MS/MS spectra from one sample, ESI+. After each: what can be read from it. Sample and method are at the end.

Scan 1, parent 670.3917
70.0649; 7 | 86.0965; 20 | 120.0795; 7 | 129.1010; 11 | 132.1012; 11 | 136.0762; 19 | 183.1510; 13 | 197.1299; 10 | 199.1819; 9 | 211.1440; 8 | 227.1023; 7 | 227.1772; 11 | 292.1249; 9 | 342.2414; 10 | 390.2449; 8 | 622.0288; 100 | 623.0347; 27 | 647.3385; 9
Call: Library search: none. No formula scored well. Small ions: 86.0965 C5H12N+, 70.0649 C4H8N+. Often a marker: 86.0965 (leucine or isoleucine immonium); isomers are possible. RT = 5.0 min

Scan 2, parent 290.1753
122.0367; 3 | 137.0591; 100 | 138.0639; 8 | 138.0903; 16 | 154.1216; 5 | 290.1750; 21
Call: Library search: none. Candidate ion formulas, none certain: C17H24NO3+ (score 0.71, explains 43%). The first would be C17H23NO3 as [M+H]+. Assuming C17H24NO3+: assigned ions: 154.1216 C9H16NO+, 138.0903 C8H12NO+, 137.0591 C8H9O2+. RT = 5.2 min

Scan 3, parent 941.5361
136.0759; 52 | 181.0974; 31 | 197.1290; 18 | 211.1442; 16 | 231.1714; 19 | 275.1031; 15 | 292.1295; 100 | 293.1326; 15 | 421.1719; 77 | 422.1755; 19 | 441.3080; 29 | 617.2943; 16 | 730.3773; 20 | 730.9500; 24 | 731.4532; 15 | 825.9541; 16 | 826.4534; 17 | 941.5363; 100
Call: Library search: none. No formula scored well. Small ions: 136.0759 C8H10NO+. Often a marker: 136.0759 (tyrosine immonium); isomers are possible. RT = 4.9 min

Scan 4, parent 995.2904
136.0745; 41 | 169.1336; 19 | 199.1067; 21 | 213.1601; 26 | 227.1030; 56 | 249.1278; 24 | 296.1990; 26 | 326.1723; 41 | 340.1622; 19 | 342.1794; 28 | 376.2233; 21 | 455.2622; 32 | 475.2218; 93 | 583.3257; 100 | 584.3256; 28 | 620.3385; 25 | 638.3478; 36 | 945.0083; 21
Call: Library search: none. No formula scored well. Small ions: 169.1336 C9H17N2O+. RT = 5.2 min

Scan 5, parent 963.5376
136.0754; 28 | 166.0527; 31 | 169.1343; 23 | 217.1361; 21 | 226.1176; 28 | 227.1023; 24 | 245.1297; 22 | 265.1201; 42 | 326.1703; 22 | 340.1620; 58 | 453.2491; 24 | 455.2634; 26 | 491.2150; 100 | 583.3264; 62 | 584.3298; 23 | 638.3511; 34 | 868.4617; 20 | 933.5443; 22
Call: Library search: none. No formula scored well. Small ions: 136.0754 C8H10NO+. Often a marker: 136.0754 (tyrosine immonium); isomers are possible. RT = 5.3 min

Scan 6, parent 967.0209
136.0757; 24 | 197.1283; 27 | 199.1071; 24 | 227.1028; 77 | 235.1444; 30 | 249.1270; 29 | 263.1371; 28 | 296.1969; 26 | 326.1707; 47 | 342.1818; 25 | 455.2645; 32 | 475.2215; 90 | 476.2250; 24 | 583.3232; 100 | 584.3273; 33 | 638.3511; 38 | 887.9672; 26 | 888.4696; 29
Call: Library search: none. No formula scored well. Small ions: 136.0757 C8H10NO+. Often a marker: 136.0757 (tyrosine immonium); isomers are possible. RT = 5.2 min

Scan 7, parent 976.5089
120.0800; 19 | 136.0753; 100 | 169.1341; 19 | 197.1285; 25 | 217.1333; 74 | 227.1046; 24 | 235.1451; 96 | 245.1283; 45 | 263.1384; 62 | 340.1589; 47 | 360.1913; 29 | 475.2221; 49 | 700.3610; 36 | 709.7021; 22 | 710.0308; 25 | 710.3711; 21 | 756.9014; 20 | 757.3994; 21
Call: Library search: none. No formula scored well. Small ions: 136.0753 C8H10NO+. Often a marker: 136.0753 (tyrosine immonium); isomers are possible. RT = 5.2 min

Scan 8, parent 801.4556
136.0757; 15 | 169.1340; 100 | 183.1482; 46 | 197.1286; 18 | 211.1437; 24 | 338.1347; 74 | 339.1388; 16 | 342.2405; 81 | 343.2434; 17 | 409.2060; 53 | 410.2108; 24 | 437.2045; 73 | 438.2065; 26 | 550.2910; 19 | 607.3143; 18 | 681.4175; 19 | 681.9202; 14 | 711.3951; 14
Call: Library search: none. No formula scored well. Small ions: 169.1340 C9H17N2O+, 136.0757 C8H10NO+. RT = 5.0 min

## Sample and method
Source given for the study: food metagenome
Instrument: maXis
Preparation in this study: Standard ethanol extraction; C18 reversed-phase UHPLC; Bruker maXis Impact Q-TOF, positive polarity data-dependent MS/MS.
Method: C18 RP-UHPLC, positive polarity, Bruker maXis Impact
Extract: ethanol
Material: uncured jalapenocheddar beef and pork bratwurst uncooked
Title: GFOP - Food - Plate5 meat
MassIVE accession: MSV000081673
